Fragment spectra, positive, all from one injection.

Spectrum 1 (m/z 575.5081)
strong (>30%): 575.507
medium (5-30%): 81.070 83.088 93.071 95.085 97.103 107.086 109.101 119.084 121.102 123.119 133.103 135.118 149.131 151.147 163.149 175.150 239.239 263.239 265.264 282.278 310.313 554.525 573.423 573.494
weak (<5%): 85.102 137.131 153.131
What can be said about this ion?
Composition C37H67O4+; not identified further. This scan alone may not settle the call. Elutes at 10.7 min.

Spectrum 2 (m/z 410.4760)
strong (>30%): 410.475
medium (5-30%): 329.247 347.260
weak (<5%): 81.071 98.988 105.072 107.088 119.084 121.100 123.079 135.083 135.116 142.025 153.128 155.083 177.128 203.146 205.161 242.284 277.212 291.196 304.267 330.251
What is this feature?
Fragments with one fitting formula: 153.128 C10H17O+, 135.116 C10H15+, 81.071 C6H9+. Elutes at 10.7 min.

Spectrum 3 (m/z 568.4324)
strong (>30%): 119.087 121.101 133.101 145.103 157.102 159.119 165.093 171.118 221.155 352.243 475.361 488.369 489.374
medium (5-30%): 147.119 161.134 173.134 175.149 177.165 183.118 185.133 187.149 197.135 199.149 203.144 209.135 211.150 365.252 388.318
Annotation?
Fragments with one fitting formula: 171.118 C13H15+, 157.102 C12H13+, 133.101 C10H13+, 121.101 C9H13+. Elutes at 11.0 min.

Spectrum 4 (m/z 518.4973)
strong (>30%): 262.254 [C18H32N+] 263.257
Annotation?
C34H64NO2+; most likely C34H65NO3 as [M+H-H2O]+. No structure assigned. This scan alone may not settle the call. Elutes at 11.1 min.

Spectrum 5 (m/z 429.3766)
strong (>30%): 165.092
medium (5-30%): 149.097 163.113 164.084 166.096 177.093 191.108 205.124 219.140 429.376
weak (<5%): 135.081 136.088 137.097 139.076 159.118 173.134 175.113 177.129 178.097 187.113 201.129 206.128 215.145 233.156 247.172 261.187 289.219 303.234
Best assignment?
Tentative composition C29H49O2+. This scan alone may not settle the call. Elutes at 11.1 min.

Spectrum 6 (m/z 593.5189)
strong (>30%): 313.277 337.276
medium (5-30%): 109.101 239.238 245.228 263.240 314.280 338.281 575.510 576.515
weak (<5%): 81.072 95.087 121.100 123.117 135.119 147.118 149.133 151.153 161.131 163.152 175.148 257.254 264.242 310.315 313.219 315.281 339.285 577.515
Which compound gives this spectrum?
Precursor loses H2O to 575.510. Fragments with one fitting formula: 109.101 C8H13+. Formula candidates: C36H70N2O2P+, score 0.29. Elutes at 11.2 min.

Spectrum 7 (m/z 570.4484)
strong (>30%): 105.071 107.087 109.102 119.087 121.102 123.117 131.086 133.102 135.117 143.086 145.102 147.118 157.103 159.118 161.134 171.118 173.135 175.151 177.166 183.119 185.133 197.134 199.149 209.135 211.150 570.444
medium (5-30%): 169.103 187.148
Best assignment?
Fragments with one fitting formula: 161.134 C12H17+, 145.102 C11H13+, 143.086 C11H11+, 135.117 C10H15+, 133.102 C10H13+, 131.086 C10H11+, 123.117 C9H15+, 109.102 C8H13+, 105.071 C8H9+. Elutes at 11.2 min.

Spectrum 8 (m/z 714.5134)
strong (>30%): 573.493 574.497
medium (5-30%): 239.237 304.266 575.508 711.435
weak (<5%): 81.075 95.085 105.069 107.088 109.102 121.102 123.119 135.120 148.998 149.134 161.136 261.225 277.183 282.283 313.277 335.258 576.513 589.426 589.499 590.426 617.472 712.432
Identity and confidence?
Composition C39H73NO8P+; not identified further. Elutes at 11.2 min.

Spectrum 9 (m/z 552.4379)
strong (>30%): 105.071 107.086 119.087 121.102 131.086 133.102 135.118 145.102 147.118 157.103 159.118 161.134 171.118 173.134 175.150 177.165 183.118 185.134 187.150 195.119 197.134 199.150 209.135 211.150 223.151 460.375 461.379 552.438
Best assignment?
Fragments with one fitting formula: 135.118 C10H15+, 131.086 C10H11+, 121.102 C9H13+, 107.086 C8H11+, 105.071 C8H9+. Elutes at 11.2 min.

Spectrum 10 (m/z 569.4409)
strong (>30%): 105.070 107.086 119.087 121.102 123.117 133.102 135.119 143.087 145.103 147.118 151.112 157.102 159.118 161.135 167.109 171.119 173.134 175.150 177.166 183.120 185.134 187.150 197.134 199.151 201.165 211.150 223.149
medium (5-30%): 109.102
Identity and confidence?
Fragments with one fitting formula: 173.134 C13H17+, 157.102 C12H13+, 151.112 C10H15O+, 123.117 C9H15+, 121.102 C9H13+, 119.087 C9H11+, 107.086 C8H11+, 105.070 C8H9+. Elutes at 11.3 min.

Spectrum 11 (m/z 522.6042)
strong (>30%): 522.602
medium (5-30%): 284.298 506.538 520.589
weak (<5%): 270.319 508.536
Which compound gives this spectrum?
Likely inorganic or metal-containing ion. Elutes at 11.3 min.

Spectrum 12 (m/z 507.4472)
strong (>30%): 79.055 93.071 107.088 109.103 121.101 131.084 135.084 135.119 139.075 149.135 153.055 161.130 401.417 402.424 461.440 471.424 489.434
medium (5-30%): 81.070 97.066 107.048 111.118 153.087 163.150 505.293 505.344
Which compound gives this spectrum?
Precursor loses H2O to 489.434, 2 H2O to 471.424, CH2O2 to 461.440. Fragments with one fitting formula: 153.055 C8H9O3+, 121.101 C9H13+, 81.070 C6H9+. Elutes at 11.4 min.

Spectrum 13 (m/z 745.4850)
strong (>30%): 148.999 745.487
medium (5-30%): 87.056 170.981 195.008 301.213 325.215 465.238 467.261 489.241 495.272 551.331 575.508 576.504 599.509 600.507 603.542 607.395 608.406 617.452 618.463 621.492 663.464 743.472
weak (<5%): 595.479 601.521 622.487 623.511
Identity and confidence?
Fragments with one fitting formula: 87.056 C3H7N2O+. Elutes at 11.8 min.

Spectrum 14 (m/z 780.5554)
strong (>30%): 184.075 [C12H10NO+] 595.476
medium (5-30%): 185.078 189.007 279.093 335.156 337.151 596.484 657.401 780.565
weak (<5%): 121.103 157.016 167.036 185.010 199.001 203.024 205.029 225.045 227.040 243.056 265.078 281.090 335.265 336.157 575.509 597.490 657.474 658.400
Which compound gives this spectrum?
Tentative composition C42H80NNaO8P+. This scan alone may not settle the call. Elutes at 12.1 min.

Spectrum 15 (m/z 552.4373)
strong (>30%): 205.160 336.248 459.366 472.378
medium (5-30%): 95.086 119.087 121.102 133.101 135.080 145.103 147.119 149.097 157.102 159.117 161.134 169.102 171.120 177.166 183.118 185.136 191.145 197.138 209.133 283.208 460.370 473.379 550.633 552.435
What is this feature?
Fragments with one fitting formula: 169.102 C13H13+, 159.117 C12H15+, 157.102 C12H13+, 149.097 C10H13O+, 133.101 C10H13+, 121.102 C9H13+, 95.086 C7H11+. Elutes at 12.2 min.

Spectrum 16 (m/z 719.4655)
strong (>30%): 148.998 [C2H7NaO4P+] 597.489 [C37H66NaO4+ loss of C2H3O4P]
medium (5-30%): 121.102 [C9H13+] 135.117 [C10H15+] 167.009 [C2H9NaO5P+] 183.042 261.223 263.238 [C18H31O+] 335.263 467.255 571.475 [C37H63O4+ loss of C2H6NaO4P] 575.507 [C37H67O4+ loss of C2H2NaO4P] 593.455 594.456 595.474 [C37H64NaO4+ loss of C2H5O4P] 596.481 [C37H65NaO4+•] 598.495 719.464 [precursor]
weak (<5%): 95.087 [C7H11+] 107.086 109.102 123.118 133.100 149.132 337.276 572.482 576.508 716.433
Which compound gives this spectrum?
Tentative composition C39H69NaO8P+. Elutes at 12.7 min.
Ranked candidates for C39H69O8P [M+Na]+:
  CCC=CCC=CCC=CCCCCCCCC(=O)OC(COC(=O)CCCCCCCC=CCCCCCC)COP(=O)(O)OCC 30%
  none of these 70%

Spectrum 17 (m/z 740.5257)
strong (>30%): 148.998 597.491 [C39H65O4+ loss of C2H10NO4P] 619.473
medium (5-30%): 167.009 465.240 467.255 [C25H40O6P+] 595.476 [C39H63O4+ loss of C2H12NO4P] 598.493 617.458 618.462
weak (<5%): 81.071 93.070 95.084 109.101 [C8H13+] 121.100 [C9H13+] 123.118 133.102 135.119 147.119 149.134 261.223 263.239 335.261 483.252 596.477 599.503 [C39H67O4+ loss of C2H8NO4P] 620.479 637.482
Annotation?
Tentative composition C41H75NO8P+. Likely class: Glycerophospholipids. Elutes at 12.7 min.

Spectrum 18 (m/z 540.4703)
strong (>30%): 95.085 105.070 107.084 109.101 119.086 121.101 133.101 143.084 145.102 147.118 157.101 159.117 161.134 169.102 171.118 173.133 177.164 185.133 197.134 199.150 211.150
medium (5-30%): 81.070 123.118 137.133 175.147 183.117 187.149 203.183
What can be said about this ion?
Fragments with one fitting formula: 173.133 C13H17+, 171.118 C13H15+, 169.102 C13H13+, 159.117 C12H15+, 157.101 C12H13+, 147.118 C11H15+, 145.102 C11H13+, 137.133 C10H17+, 133.101 C10H13+, 121.101 C9H13+, 119.086 C9H11+, 109.101 C8H13+, 105.070 C8H9+, 95.085 C7H11+, 81.070 C6H9+. Elutes at 13.0 min.

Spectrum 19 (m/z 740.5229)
strong (>30%): 148.998 597.490 [C39H65O4+ loss of C2H10NO4P] 619.471 [C34H68O7P+ loss of C7H7NO]
medium (5-30%): 167.006 263.238 [C18H31O+] 304.266 306.281 [C20H36NO+] 337.275 [C21H37O3+] 465.237 467.256 [C25H40O6P+] 595.473 598.493 599.501 [C39H67O4+ loss of C2H8NO4P] 617.457 618.457 620.472 637.483
weak (<5%): 95.086 109.103 121.101 [C9H13+] 133.101 135.116 149.131 161.135 261.223 335.259 [C21H35O3+] 483.252 600.504
Best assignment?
Tentative composition C41H75NO8P+. Elutes at 13.1 min.

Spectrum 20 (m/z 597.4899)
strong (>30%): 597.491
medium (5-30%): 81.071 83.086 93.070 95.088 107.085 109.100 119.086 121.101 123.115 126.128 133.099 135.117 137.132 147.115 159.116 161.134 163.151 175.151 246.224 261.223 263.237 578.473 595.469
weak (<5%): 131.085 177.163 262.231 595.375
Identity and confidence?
Fragments with one fitting formula: 161.134 C12H17+, 159.116 C12H15+, 137.132 C10H17+, 135.117 C10H15+, 131.085 C10H11+, 126.128 C8H16N+, 121.101 C9H13+, 119.086 C9H11+, 107.085 C8H11+, 93.070 C7H9+, 83.086 C6H11+. Elutes at 13.1 min.

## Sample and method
Source given for the study: food metagenome
Instrument: maXis
Method: dilution 1x
Material: zucchini blossom
Study: GFOP - subsets - Qemistree
Accession: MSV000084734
